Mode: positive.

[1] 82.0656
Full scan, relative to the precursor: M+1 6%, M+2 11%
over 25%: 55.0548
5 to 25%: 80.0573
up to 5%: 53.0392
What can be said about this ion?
Neutral losses: HCN to 55.0548. Low-mass fragments fit 55.0548 C4H7+. Retention time: 383 s. Collision energy 40.

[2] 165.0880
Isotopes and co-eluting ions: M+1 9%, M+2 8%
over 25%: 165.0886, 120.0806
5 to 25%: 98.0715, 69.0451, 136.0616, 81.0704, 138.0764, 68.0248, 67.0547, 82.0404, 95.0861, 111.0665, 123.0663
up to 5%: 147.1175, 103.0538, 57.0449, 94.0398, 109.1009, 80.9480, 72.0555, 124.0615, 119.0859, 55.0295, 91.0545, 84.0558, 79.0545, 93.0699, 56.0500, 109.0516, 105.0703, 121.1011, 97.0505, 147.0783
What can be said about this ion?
Tentative composition C6H9N6+. The call may need more than this one scan. Retention time: 383 s. Collision energy 40.

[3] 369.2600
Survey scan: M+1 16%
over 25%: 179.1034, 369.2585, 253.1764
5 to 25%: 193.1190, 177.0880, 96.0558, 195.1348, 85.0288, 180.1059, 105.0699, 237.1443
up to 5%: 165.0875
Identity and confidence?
Low-mass fragments fit 105.0699 C8H9+, 96.0558 C4H6N3+, 85.0288 C4H5O2+. Retention time: 383 s. Collision energy 40.

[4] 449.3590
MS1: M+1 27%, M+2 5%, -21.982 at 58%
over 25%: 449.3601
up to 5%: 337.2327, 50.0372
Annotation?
Tentative composition C26H50NaO4+. This scan alone may not settle the call. Retention time: 383 s. Collision energy 40.

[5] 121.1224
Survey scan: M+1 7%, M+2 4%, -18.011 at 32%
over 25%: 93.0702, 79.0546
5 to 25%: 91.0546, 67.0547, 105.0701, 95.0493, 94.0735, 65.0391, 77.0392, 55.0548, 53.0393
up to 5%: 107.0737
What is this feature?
No confident match or formula. Retention time: 383 s. Collision energy 40.

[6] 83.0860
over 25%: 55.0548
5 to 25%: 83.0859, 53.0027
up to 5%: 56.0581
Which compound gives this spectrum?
Neutral losses: C2H4 to 55.0548. Low-mass fragments fit 55.0548 C4H7+. The spectrum may be mixed. Retention time: 383 s. Collision energy 40.

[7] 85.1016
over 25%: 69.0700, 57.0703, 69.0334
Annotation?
Tentative composition C6H13+. (p = 0.81) The spectrum may be mixed. Retention time: 383 s. Collision energy 40.
Fragment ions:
  57.0703: C4H9+ (loss of C2H4)
  69.0700: C5H9+ (loss of CH4)

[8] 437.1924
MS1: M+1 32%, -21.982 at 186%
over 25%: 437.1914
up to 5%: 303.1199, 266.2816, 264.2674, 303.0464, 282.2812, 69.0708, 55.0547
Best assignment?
Tentative composition C24H30NaO6+. This scan alone may not settle the call. Retention time: 384 s. Collision energy 40.

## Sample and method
Organism or sample type: Homo sapiens
MS platform: Thermo Q Exactive HF-X Orbitrap
This injection: material: gastric cancer cells; strain: SNU-668 Erastin-resistant; genotype: ESRP1 knockdown (shRNA); method: positive ion mode; chromatography: Reversed phase; ACQUITY UPLC HSS T3 (100 x 2.1 mm, 1.8 µm); treatment: Knockout
Study: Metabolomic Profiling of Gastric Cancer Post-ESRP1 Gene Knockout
